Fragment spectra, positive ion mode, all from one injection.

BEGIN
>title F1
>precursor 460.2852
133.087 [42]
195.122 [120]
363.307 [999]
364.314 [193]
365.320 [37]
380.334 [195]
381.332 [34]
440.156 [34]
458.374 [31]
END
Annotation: Tentative formulas, best first: C27H42NO3S+, score 0.24. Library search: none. Elutes at 6.1 min.

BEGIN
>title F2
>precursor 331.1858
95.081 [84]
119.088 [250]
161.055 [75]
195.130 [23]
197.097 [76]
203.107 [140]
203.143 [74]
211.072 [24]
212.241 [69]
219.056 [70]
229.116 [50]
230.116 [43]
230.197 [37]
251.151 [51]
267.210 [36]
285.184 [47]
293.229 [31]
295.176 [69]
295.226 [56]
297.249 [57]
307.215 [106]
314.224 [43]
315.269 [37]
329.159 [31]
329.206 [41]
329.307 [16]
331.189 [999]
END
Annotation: Best ion formula, uncertain: C20H27O4+. A better scan would help confirm this. Elutes at 6.2 min.

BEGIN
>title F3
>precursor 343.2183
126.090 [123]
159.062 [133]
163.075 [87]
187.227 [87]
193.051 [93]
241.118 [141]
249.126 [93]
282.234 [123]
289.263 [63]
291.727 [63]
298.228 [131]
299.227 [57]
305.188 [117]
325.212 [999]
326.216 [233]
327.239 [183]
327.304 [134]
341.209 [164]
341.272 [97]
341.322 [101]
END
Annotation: Tentative formulas, best first: C17H31N2O5+, score 0.19. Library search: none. Elutes at 6.2 min.

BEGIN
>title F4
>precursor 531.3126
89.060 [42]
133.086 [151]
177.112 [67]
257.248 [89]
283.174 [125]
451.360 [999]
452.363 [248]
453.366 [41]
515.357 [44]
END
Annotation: Tentatively CCCCCCCCCCCCOCCOCCOCCOCCOCCOCCOS(=O)(=O)O or a related isomer (C24H50O10S, [M+H]+). Likely class: Organic sulfuric acids and derivatives. A better scan would help confirm this. Estimated probability 0.51. Elutes at 6.2 min.
Structure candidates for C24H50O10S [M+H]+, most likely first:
  CCCCCCCCCCCCOCCOCCOCCOCCOCCOCCOS(=O)(=O)O 0.51
  none of these 0.49
Annotated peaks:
  451.360 C24H51O7+ (loss of SO3)
  257.248 C16H33O2+
  177.112 C8H17O4+
  133.086 C6H13O3+
  89.060 C4H9O2+

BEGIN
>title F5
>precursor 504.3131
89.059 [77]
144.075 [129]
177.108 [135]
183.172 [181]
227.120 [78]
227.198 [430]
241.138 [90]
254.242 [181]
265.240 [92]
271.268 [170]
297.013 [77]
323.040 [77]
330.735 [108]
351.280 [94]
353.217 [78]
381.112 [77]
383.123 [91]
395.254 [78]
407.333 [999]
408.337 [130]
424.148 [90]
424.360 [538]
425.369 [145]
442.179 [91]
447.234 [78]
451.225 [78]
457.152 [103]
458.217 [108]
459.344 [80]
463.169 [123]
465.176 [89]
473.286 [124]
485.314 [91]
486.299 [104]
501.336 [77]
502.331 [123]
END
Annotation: Best ion formula, uncertain: C22H50NO9S+. A better scan would help confirm this. Elutes at 6.2 min.

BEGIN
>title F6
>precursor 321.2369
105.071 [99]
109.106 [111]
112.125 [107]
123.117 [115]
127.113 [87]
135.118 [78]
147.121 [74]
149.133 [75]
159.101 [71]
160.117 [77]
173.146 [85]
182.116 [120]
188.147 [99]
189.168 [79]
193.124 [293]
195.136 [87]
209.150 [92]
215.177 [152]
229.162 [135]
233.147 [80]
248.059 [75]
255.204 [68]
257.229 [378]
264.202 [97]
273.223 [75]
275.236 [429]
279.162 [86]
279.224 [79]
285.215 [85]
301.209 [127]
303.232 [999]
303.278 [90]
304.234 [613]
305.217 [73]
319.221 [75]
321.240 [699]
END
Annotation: Best ion formula, uncertain: C20H31O3+. The selected precursor is its M+2 isotope peak. Elutes at 6.3 min.

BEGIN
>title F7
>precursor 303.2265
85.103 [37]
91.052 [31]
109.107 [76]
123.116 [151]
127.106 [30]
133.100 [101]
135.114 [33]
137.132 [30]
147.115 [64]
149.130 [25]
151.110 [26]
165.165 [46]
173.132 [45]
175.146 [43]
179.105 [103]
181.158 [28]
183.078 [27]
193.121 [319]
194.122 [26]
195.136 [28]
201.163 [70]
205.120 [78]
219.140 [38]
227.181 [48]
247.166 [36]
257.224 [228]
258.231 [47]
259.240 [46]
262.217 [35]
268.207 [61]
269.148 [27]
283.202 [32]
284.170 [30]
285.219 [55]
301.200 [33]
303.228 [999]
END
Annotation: Mass differences fit C4H8 to 247.166. Tentative formulas, best first: C15H31N2O4+, score 0.62. Top candidate: [M+H]+ of C15H30N2O4. If C15H31N2O4+: fragments: 285.219 C15H29N2O3+, 259.240 C14H31N2O2+, 257.224 C14H29N2O2+, 247.166 C11H23N2O4+, 205.120 C8H17N2O4+, 195.136 C12H19O2+, 193.121 C12H17O2+, 181.158 C12H21O+, 175.146 C13H19+, 173.132 C13H17+, 165.165 C12H21+, 151.110 C10H15O+, 149.130 C11H17+, 147.115 C11H15+, 137.132 C10H17+, 135.114 C5H15N2O2+, 133.100 C10H13+, 123.116 C9H15+, 85.103 C6H13+. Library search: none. Elutes at 6.4 min.

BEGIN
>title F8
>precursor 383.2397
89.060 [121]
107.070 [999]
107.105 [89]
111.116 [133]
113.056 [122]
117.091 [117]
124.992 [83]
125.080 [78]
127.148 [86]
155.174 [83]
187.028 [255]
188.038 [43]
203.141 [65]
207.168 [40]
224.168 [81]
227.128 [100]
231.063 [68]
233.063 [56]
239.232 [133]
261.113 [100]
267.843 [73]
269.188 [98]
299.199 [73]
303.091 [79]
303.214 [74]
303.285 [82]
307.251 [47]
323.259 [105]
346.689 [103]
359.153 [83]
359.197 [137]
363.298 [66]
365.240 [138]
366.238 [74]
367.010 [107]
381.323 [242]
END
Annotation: Low-mass fragments fit 127.148 C9H19+, 111.116 C8H15+, 89.060 C4H9O2+. Formula: undetermined. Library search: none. Elutes at 6.9 min.

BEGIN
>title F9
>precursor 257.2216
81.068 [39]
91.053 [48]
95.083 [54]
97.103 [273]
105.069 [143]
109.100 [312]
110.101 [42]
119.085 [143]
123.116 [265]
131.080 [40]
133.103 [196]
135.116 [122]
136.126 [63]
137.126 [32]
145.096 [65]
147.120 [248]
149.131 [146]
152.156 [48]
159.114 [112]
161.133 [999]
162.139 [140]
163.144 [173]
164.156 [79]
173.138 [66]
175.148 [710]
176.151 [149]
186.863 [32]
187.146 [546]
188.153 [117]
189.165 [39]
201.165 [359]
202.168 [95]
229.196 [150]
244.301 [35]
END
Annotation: Low-mass fragments fit 97.103 C7H13+. Tentative formulas, best first: C14H29N2O2+, score 0.11. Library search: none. Elutes at 7.0 min.

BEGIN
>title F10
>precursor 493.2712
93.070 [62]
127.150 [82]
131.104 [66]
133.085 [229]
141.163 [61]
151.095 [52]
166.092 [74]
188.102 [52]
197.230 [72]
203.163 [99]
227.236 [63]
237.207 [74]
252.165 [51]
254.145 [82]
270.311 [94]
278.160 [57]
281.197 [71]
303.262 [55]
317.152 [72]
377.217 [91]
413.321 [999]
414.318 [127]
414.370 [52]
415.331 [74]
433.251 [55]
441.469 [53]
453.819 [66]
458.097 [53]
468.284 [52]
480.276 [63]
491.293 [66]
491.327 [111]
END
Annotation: Low-mass fragments fit 141.163 C10H21+, 93.070 C7H9+. Formula: undetermined. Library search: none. Elutes at 7.1 min.

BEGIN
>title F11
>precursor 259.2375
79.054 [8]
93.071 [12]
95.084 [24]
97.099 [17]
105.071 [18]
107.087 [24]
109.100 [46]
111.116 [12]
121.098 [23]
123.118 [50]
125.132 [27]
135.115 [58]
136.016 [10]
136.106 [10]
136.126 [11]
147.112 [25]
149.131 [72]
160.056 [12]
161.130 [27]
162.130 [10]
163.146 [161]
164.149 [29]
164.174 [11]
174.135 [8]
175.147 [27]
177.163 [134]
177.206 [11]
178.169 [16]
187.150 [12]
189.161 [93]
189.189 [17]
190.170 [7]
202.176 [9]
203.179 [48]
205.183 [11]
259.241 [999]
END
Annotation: Low-mass fragments fit 125.132 C9H17+, 123.118 C9H15+, 111.116 C8H15+, 97.099 C7H13+. Formula: undetermined. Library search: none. Elutes at 7.3 min.

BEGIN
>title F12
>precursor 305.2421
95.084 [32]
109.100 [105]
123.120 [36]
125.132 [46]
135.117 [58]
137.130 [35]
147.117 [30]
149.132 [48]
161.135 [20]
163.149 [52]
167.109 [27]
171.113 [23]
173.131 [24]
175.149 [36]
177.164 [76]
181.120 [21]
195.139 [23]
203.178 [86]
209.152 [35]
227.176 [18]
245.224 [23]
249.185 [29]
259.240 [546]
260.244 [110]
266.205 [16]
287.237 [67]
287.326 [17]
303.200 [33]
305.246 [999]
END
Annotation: Low-mass fragments fit 125.132 C9H17+. Tentative formulas, best first: C15H33N2O4+, score 0.25. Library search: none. Elutes at 7.3 min.

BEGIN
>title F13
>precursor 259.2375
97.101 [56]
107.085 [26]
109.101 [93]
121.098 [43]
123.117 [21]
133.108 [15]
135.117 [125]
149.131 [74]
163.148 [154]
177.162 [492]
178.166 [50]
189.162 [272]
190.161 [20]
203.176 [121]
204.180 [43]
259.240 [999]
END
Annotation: Mass differences fit C4H8 to 203.176. Low-mass fragments fit 97.101 C7H13+. Tentative formulas, best first: C14H31N2O2+, score 0.12. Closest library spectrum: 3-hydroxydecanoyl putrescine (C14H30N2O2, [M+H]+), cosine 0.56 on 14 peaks; too weak to name it. Elutes at 7.4 min.

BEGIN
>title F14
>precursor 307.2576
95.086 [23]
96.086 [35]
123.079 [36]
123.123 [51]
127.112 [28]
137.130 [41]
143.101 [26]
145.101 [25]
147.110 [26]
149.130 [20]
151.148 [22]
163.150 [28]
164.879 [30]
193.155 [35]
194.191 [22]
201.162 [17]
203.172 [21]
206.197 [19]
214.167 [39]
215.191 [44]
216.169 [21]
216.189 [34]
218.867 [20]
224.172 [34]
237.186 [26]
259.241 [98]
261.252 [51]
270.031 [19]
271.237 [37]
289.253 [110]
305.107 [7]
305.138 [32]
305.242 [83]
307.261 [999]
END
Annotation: Best ion formula, uncertain: C20H33O2+. The selected precursor is its M+2 isotope peak. Elutes at 7.5 min.

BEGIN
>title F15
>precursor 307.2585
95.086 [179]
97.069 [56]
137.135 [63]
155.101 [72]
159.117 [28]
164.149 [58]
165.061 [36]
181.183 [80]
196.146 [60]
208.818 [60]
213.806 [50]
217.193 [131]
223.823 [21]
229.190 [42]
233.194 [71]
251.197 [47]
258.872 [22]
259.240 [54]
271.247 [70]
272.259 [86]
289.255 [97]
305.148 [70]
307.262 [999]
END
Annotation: Mass differences fit C4H8 to 251.197. Low-mass fragments fit 95.086 C7H11+. Formula: undetermined. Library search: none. Elutes at 7.6 min.

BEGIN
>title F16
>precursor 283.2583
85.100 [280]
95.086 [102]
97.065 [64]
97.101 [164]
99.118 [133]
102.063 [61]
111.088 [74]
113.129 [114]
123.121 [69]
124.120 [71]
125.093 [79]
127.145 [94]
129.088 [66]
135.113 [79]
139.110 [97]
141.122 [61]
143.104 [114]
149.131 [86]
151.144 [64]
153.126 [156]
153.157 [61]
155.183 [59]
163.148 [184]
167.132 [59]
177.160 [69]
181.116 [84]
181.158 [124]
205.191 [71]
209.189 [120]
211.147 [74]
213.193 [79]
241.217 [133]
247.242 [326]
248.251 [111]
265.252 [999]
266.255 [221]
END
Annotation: Formula: undetermined. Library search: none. Elutes at 7.8 min.

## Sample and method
Source: Homo sapiens
Instrument: maXis
Preparation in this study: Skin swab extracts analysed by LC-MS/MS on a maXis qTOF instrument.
Material: skin swab extract
Project: skin swabs
Repository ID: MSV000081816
